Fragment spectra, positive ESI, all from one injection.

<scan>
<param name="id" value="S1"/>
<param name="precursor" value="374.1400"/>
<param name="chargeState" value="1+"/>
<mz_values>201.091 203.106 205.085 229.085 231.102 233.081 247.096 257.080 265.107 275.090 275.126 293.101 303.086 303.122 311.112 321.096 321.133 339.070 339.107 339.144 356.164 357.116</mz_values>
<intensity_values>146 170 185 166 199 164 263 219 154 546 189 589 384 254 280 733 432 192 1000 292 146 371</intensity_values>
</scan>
Reads as calcium adduct ion (CaC16H29NO4Cl+). RT = 2.2 min

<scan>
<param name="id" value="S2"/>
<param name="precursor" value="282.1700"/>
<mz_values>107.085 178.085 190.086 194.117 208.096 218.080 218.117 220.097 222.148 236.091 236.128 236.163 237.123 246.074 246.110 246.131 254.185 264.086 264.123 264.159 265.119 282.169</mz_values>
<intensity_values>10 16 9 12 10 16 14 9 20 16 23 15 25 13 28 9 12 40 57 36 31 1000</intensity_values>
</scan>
Likely formula C15H23NO4 ([M+H]+, ion C15H24NO4+). RT = 2.2 min

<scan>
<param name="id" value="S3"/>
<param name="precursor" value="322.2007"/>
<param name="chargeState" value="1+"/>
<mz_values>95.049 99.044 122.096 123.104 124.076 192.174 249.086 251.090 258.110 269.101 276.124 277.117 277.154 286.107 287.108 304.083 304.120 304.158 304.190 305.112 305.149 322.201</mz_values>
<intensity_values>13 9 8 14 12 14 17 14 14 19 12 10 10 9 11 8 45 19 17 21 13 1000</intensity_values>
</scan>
Best ion formula, uncertain: C18H28NO4+. This scan alone may not settle the call. RT = 2.2 min
